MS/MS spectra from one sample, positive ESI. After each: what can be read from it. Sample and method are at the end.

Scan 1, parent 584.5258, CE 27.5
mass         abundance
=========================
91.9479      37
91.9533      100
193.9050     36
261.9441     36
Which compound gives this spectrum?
Likely inorganic or metal-containing ion. It comes off at 12.4 min.

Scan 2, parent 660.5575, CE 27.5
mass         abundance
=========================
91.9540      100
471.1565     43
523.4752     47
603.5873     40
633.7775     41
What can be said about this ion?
Likely inorganic or metal-containing ion. It comes off at 12.4 min.

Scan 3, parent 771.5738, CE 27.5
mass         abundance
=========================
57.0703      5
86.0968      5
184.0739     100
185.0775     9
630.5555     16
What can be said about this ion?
The ion is C43H81NO8P+. Class: Glycerophospholipids. The selected precursor is its M+1 isotope peak. It comes off at 12.4 min.

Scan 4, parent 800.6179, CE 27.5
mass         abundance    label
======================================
184.0741     100          C5H15NO4P+
What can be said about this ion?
C45H87NO8P+; most likely C45H86NO8P as [M+H]+. No structure assigned. Class: Glycerophospholipids. It comes off at 12.4 min.

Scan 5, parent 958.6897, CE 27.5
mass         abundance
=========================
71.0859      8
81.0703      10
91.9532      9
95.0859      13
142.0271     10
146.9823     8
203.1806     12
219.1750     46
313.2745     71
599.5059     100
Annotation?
By mass alone: 95.0859 C7H11+, 81.0703 C6H9+, 71.0859 C5H11+. Formula: undetermined. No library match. It comes off at 12.4 min.

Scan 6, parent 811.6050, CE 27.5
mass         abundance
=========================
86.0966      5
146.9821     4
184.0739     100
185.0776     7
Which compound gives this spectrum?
[M+H]+ of PC 38:4, C46H84NO8P. The selected precursor is its M+1 isotope peak. It comes off at 12.4 min.

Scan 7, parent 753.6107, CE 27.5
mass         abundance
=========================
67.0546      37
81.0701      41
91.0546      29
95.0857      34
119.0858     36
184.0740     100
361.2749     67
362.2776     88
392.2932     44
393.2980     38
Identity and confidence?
By mass alone: 91.0546 C7H7+, 81.0701 C6H9+, 67.0546 C5H7+. Formula: undetermined. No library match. The spectrum may be mixed. It comes off at 12.4 min.

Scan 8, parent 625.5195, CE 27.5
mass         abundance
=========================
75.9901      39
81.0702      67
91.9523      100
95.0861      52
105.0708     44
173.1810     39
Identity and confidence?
The ion is C41H69O4+. This scan alone may not settle the call. Some main peaks are unassigned, so the spectrum may be mixed. It comes off at 12.4 min.

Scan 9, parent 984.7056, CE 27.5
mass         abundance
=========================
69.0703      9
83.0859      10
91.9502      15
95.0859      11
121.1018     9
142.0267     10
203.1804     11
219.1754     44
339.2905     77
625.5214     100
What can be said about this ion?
By mass alone: 121.1018 C9H13+, 95.0859 C7H11+, 83.0859 C6H11+, 69.0703 C5H9+. Formula: undetermined. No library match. It comes off at 12.5 min.

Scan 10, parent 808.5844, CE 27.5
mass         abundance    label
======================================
86.0967      17           C5H12N+
91.9532      4
146.9823     44           C2H5NaO4P+
184.0740     100
603.5409     6            C39H71O4+
625.5178     22
Which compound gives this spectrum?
Ion formula probably C44H84NNaO8P+. Class: Glycerophospholipids. This scan alone may not settle the call. It comes off at 12.5 min.

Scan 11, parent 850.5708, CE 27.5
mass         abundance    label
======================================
86.0968      9            C5H12N+
162.9563     11           C2H5KO4P+
184.0739     100
What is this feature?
Likely the lipid PC 38:3 (C46H86NO8P, [M+K]+). Another ion of the same compound would help confirm this. It comes off at 12.5 min.

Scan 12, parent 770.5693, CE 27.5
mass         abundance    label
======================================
86.0966      5            C5H12N+
95.0861      4            C7H11+
184.0739     100          C5H15NO4P+
341.3055     7            C21H41O3+
629.5516     13           C41H73O4+
What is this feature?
Ion formula probably C43H81NO8P+. The spectrum may be mixed. It comes off at 12.5 min.

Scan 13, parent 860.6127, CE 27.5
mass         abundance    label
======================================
86.0967      39           C5H12N+
91.9498      5
95.0862      4            C7H11+
146.9823     100          C2H5NaO4P+
655.5686     15
677.5504     78
801.5398     11           C45H79NaO8P+
Which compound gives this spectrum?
Ion formula probably C48H88NNaO8P+. It comes off at 12.5 min.

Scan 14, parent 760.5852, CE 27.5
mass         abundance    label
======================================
91.0577      10
167.0560     11
184.0740     100          C5H15NO4P+
225.0435     5
239.0955     8
299.0628     20
300.0632     7
301.0604     10
359.0292     9
361.0274     9
What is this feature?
C42H83NO8P+; most likely C42H82NO8P as [M+H]+. No structure assigned. Class: Glycerophospholipids. The spectrum may be mixed. It comes off at 12.5 min.

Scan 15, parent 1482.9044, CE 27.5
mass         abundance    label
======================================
126.0554     28           C6H8NO2+
138.0554     20           C7H8NO2+
144.0660     24           C6H10NO3+
168.0661     10           C8H10NO3+
186.0767     55           C8H12NO4+
204.0873     100          C8H14NO5+
264.2693     76           C18H34N+
282.2798     10           C18H36NO+
290.0878     16           C11H16NO8+
630.6208     13
What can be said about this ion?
C73H132N3O27+; most likely C73H131N3O27 as [M+H]+. No structure assigned. It comes off at 12.5 min.
Ranked candidates for C73H131N3O27 [M+H]+: 0.10 CCCCCCCCC=CCCCCCCCCCCCCCC(=O)NC(COC1OC(CO)C(OC2OC(CO)C(OC3OC(CO)C(O)C(O)C3NC(C)=O)C(OC3(C(=O)O)CC(O)C(NC(=O)CO)C(C(O)C(O)CO)O3)C2O)C(O)C1O)C(O)C=CCCCCCCCCCCCCC; 0.90 something else

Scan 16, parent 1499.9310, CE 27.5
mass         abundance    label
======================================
126.0554     22           C6H8NO2+
138.0554     17           C7H8NO2+
144.0661     17           C6H10NO3+
168.0661     9            C8H10NO3+
186.0767     50           C8H12NO4+
204.0873     100          C8H14NO5+
264.2693     65           C18H34N+
282.2801     8            C18H36NO+
290.0876     15           C11H16NO8+
630.6202     17
Best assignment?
Ion formula probably C73H135N4O27+. Another ion of the same compound would help confirm this. It comes off at 12.5 min.

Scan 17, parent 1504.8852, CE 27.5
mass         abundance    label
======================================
133.0900     6
994.7192     10
1197.8007    100
1460.8975    4            C72H131N3NaO25+
What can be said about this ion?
C73H131N3NaO27+; most likely C73H131N3O27 as [M+Na]+. No structure assigned. Another ion of the same compound would help confirm this. It comes off at 12.5 min.

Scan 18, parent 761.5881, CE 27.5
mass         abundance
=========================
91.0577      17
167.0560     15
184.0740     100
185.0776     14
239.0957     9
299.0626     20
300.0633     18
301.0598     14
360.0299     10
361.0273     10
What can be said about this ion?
The ion is C42H83NO8P+. The selected precursor is its M+1 isotope peak. The spectrum may be mixed. It comes off at 12.5 min.

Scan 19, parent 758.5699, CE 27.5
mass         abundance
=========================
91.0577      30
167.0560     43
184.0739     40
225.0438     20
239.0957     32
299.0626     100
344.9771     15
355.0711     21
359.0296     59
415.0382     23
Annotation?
Ion formula probably C42H81NO8P+. The spectrum may be mixed. It comes off at 12.5 min.

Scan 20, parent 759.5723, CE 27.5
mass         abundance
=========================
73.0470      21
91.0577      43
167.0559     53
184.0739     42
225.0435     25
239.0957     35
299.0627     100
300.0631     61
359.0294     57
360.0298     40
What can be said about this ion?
Likely siloxane background ion. The spectrum may be mixed. It comes off at 12.5 min.

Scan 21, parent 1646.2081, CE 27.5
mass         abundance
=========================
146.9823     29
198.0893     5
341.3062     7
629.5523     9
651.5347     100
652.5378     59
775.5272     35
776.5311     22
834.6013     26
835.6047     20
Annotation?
Ion formula probably C92H172N2NaO16P2+. Another ion of the same compound would help confirm this. Some main peaks are unassigned, so the spectrum may be mixed. It comes off at 12.6 min.

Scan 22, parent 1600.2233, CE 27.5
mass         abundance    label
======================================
184.0740     100          C5H15NO4P+
What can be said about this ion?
Ion formula probably C90H173N2O16P2+. It comes off at 12.6 min.

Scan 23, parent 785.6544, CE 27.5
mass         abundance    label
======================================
184.0740     100          C5H15NO4P+
What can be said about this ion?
Likely the lipid SM 40:2;O2 (C45H89N2O6P, [M+H]+). It comes off at 12.7 min.

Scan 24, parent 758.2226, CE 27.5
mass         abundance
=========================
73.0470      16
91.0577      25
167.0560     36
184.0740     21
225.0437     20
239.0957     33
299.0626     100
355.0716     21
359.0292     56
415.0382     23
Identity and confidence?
Likely siloxane background ion. It comes off at 12.7 min.

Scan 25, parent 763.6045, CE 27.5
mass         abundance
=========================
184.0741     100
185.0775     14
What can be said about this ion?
Likely the lipid PC 34:0 (C42H84NO8P, [M+H]+). The selected precursor is its M+1 isotope peak. It comes off at 12.7 min.

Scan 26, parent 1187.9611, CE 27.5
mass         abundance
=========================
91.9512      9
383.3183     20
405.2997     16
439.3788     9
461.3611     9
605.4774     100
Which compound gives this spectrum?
Ion formula probably C70H132NaO12+. Some main peaks are unassigned, so the spectrum may be mixed. It comes off at 12.7 min.

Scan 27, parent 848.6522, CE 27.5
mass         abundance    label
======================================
86.0969      5            C5H12N+
91.9493      5
184.0740     100          C5H15NO4P+
What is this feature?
C50H91NO7P+; most likely C50H90NO7P as [M+H]+. No structure assigned. It comes off at 12.7 min.

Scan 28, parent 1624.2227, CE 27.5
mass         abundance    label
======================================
146.9823     12
184.0740     100          C5H15NO4P+
627.5283     5
628.5413     5
651.5355     10
652.5379     8
653.5429     5
776.5289     4
812.6127     5
Identity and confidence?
[2M+H]+ of PC 38:3, C46H86NO8P. Another ion of the same compound would help confirm this. It comes off at 12.7 min.

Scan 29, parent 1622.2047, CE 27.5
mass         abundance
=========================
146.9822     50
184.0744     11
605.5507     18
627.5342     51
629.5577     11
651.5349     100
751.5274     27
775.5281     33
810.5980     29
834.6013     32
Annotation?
Ion formula probably C90H172N2NaO16P2+. Another ion of the same compound would help confirm this. Some main peaks are unassigned, so the spectrum may be mixed. It comes off at 12.7 min.

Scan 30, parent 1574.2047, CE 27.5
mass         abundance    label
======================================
146.9822     4            C2H5NaO4P+
184.0740     100
Which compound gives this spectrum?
Likely the lipid PC 35:0 (C43H86NO8P, [2M+Na]+). Another ion of the same compound would help confirm this. It comes off at 12.7 min.

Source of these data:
Organism or sample type: Mus musculus
MS platform: Thermo Q Exactive Orbitrap
Treatment: vehicle
Material: blood plasma
Medium: linoleic acid-enriched diet
Sample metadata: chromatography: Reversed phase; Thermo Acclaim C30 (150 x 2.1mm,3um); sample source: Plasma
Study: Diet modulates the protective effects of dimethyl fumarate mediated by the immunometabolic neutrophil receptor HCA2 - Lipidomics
